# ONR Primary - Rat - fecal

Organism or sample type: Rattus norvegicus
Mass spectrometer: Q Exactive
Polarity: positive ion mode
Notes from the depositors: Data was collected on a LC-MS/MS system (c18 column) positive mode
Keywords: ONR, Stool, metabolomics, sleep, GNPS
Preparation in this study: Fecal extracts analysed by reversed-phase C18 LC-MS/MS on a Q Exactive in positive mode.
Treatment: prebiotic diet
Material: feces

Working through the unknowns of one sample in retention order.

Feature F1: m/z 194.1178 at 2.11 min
194.1179 100 precursor
135.0443 63 C8H7O2+ (loss of C3H9N)
58.0657 20 C3H8N+ (loss of C8H8O2)
111.9685 5
136.0477 3
107.0494 2
71.9522 1
129.9793 1
Annotation: Tentatively (4-carboxyphenyl)methyl-trimethylazanium, C[N+](C)(C)Cc1ccc(C(=O)O)cc1 or a related isomer (C11H16NO2, [M]+).
Chance of each structure for C11H16NO2 [M]+: (4-carboxyphenyl)methyl-trimethylazanium, C[N+](C)(C)Cc1ccc(C(=O)O)cc1 0.48 | (3-carboxyphenyl)methyl-trimethylazanium, C[N+](C)(C)Cc1cccc(C(=O)O)c1 0.06 | other 0.46

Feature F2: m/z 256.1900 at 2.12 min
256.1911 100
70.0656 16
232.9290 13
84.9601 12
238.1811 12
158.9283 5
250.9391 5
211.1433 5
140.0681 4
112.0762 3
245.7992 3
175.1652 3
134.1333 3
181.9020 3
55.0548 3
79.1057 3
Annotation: The ion is C14H26NO3+. This scan alone may not settle the call.

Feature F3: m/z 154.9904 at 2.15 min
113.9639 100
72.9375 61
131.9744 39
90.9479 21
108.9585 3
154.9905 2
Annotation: Reads as inorganic or metal-containing ion.

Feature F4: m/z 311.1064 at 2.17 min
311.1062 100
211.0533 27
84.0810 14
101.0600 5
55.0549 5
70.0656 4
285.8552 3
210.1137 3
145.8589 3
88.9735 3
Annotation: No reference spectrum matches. Candidate ion formulas, none certain: C14H19N2O4S+, score 0.72. If right, neutral C14H18N2O4S, [M+H]+. Under C14H19N2O4S+: fragment formulas: 211.0533 C9H11N2O2S+, 210.1137 C11H16NO3+, 101.0600 C5H9O2+, 84.0810 C5H10N+, 70.0656 C4H8N+, 55.0549 C4H7+.

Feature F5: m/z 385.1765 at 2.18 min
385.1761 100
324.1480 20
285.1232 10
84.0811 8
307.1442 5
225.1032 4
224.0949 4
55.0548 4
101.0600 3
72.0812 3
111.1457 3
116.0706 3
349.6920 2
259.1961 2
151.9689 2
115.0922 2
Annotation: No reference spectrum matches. Candidate ion formulas, none certain: C21H25N2O5+, score 0.47. Small ions: 116.0706 C5H10NO2+, 101.0600 C5H9O2+, 84.0811 C5H10N+, 72.0812 C4H10N+, 55.0548 C4H7+.

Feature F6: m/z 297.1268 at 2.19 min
120.0810 100 C8H10N+ (loss of C6H11NO3S)
297.1250 38 precursor
232.9284 29
133.0320 23 C5H9O2S+ (loss of C9H12N2O)
250.9389 21
165.1021 10 C9H13N2O+ (loss of C5H8O2S)
84.0813 7 C5H10N+
73.8758 4
Annotation: Tentatively H-Phe-Met-OH, CSCCC(NC(=O)C(N)Cc1ccccc1)C(=O)O or a related isomer (C14H20N2O3S, [M+H]+). Likely class: Carboxylic acids and derivatives.

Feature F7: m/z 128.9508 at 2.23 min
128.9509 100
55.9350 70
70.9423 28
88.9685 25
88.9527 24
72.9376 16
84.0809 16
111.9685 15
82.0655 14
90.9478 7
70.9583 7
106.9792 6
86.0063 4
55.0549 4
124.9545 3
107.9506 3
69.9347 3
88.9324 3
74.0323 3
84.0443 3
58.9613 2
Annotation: Reads as inorganic or metal-containing ion.

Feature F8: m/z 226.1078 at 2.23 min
226.1076 100 precursor
126.0550 59 C6H8NO2+ (loss of C5H8O2)
101.0603 24 C5H9O2+ (loss of C6H7NO2)
55.0550 9 C4H7+ (loss of C7H9NO4)
83.0496 6 C5H7O+ (loss of C6H9NO3)
90.9770 6
167.8348 5
162.0083 4
Annotation: Ion formula probably C11H16NO4+.
Chance of each structure for C11H15NO4 [M+H]+: 5-(3-hydroxy-2-methyl-4-oxo-1-pyridinyl)pentanoic acid, Cc1c(O)c(=O)ccn1CCCCC(=O)O 0.35 | other 0.65
